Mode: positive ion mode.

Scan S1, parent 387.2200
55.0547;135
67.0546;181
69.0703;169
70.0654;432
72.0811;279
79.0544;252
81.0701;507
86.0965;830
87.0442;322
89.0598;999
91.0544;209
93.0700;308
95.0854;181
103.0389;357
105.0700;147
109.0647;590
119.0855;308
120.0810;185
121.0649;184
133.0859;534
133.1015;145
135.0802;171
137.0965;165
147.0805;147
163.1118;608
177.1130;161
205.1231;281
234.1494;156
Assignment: Fragments with one fitting formula: 103.0389 C4H7O3+, 89.0598 C4H9O2+, 86.0965 C5H12N+, 81.0701 C6H9+, 70.0654 C4H8N+. Possible markers: 89.0598 (polyethylene glycol unit), 86.0965 (leucine or isoleucine immonium), 70.0654 (proline immonium). No formula scored well. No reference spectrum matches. Elutes at 2.3 min.

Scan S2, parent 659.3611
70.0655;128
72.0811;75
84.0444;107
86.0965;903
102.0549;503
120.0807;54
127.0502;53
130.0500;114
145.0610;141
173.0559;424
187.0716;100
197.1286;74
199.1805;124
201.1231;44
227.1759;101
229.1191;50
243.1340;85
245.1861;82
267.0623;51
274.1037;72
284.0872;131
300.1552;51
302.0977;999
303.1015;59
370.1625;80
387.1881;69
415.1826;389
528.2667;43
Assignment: Fragments with one fitting formula: 173.0559 C6H9N2O4+, 145.0610 C5H9N2O3+, 102.0549 C4H8NO2+, 86.0965 C5H12N+, 70.0655 C4H8N+. Possible markers: 86.0965 (leucine or isoleucine immonium). No formula scored well. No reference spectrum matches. Elutes at 2.3 min.

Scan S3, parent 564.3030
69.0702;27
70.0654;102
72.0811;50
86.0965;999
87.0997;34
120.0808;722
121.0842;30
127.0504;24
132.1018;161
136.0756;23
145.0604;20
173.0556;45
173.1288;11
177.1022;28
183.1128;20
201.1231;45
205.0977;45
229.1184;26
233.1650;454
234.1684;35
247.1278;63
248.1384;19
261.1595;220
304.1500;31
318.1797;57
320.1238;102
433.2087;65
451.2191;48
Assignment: Ion C27H42N5O8+, likely [M+H]+ of C27H41N5O8; structure open. Confidence 0.81. Elutes at 2.3 min.
Ranked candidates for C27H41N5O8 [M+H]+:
- CCC(C)C(N)C(=O)NC(Cc1ccccc1)C(=O)NCC(=O)NC(CC(=O)O)C(=O)NC(CC(C)C)C(=O)O (in silico) 0.08
- CCC(C)C(NC(=O)C(Cc1ccccc1)NC(=O)C(CC(C)C)NC(=O)CN)C(=O)NC(CC(=O)O)C(=O)O 0.04
- other 0.88

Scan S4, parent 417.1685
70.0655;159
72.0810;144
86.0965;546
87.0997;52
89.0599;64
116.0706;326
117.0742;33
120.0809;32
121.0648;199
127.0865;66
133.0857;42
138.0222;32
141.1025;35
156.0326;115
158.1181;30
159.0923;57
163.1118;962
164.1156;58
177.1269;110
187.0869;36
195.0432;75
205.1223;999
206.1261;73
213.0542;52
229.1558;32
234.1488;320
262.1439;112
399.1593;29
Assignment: Best ion formula, uncertain: C21H26ClN4O3+. Confidence 0.57. Elutes at 2.3 min.

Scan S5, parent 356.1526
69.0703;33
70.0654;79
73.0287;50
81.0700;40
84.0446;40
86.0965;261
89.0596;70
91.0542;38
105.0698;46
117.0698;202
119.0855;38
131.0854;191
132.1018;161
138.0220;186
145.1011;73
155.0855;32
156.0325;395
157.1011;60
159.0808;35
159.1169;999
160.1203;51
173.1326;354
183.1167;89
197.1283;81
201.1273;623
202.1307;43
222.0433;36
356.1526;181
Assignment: Fragments with one fitting formula: 173.1326 C13H17+, 159.1169 C12H15+, 131.0854 C10H11+, 117.0698 C9H9+, 86.0965 C5H12N+. Possible markers: 86.0965 (leucine or isoleucine immonium). Candidate ion formulas, none certain: C17H26NO5S+ (91% of fragment height). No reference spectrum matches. Elutes at 2.3 min.

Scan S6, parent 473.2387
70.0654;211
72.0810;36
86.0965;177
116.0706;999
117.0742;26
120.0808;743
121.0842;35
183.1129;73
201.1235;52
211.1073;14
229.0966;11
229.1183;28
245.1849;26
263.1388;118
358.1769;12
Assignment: Best ion formula, uncertain: C24H33N4O6+. Confidence 0.82. Elutes at 2.4 min.

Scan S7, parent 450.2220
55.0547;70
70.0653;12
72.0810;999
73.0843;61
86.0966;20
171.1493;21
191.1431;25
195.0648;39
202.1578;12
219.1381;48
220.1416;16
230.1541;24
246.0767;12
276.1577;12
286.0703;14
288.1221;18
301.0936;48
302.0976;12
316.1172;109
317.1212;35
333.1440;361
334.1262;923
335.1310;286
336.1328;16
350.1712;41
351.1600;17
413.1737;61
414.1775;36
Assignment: Fragments with one fitting formula: 72.0810 C4H10N+, 55.0547 C4H7+. No formula scored well. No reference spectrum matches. Elutes at 2.4 min.

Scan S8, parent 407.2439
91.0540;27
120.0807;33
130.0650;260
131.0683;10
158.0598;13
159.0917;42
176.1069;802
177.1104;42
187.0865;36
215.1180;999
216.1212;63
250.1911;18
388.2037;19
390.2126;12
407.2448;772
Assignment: Fragments with one fitting formula: 130.0650 C9H8N+. Possible markers: 130.0650 (indole methylene). Candidate ion formulas, none certain: C24H31N4O2+ (83% of fragment height). Top candidate: [M+H]+ of C24H30N4O2. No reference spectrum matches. Elutes at 2.4 min.

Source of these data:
Source given for the study: environmental samples
MS platform: Q Exactive
Preparation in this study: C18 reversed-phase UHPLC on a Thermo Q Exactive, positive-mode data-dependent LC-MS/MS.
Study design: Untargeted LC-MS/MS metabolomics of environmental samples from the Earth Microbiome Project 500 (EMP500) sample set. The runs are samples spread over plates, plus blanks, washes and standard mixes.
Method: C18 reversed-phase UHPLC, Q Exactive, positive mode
Dataset: EMP 500 Metabolomics
MassIVE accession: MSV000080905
